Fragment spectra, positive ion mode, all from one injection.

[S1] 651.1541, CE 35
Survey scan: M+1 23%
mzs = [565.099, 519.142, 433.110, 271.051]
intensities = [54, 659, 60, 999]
Ion formula C29H31O17+; adduct and structure open. A better scan would help confirm this. Some main peaks are unassigned, so the spectrum may be mixed. tR 74.3 min.

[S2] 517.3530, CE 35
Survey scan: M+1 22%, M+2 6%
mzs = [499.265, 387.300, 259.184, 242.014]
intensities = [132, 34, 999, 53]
Best ion formula, uncertain: C32H45N4O2+. Another ion of the same compound would help confirm this. Some main peaks are unassigned, so the spectrum may be mixed. tR 74.3 min.

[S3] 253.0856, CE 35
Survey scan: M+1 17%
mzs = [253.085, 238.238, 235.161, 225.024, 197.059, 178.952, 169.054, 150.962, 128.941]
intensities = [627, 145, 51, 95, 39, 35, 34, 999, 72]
Ion formula C16H13O3+; adduct and structure open. A better scan would help confirm this. Some main peaks are unassigned, so the spectrum may be mixed. tR 74.4 min.

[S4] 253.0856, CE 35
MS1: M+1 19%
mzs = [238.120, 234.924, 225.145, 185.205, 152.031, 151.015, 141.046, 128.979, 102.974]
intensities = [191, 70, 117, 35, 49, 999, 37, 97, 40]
Ion formula C16H13O3+; adduct and structure open. A better scan would help confirm this. Some main peaks are unassigned, so the spectrum may be mixed. tR 74.4 min.

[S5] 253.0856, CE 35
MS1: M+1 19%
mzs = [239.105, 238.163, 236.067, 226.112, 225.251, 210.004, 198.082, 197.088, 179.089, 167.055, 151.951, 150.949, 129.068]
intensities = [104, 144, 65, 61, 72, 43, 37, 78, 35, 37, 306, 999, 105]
Ion formula C16H13O3+; adduct and structure open. A better scan would help confirm this. tR 74.4 min.

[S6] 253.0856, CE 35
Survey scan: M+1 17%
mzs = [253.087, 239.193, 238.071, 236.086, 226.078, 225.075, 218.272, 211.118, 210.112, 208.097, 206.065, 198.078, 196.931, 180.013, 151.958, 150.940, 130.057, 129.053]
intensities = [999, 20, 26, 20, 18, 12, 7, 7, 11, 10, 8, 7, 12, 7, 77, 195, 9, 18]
Ion formula C16H13O3+; adduct and structure open. A better scan would help confirm this. tR 74.5 min.

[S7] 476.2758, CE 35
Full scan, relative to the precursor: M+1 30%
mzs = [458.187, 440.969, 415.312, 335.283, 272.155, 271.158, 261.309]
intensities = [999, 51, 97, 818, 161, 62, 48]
Ion formula C23H43NO7P+; adduct and structure open. A better scan would help confirm this. Some main peaks are unassigned, so the spectrum may be mixed. tR 74.7 min.

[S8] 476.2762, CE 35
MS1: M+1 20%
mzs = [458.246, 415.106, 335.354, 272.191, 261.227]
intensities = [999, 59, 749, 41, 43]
Ion formula C23H43NO7P+; adduct and structure open. A better scan would help confirm this. tR 74.7 min.

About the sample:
Listed for the study as a whole: Petroselinum crispum, blank sample
MS platform: LTQ-FT (Thermo Fisher Scientific)
This injection: organism: Petroselinum crispum; tissue: shoot; cultivar: Paramount; treatment: greenhouse grown, 34S labeled
Dataset: LC-MS analysis of parsley
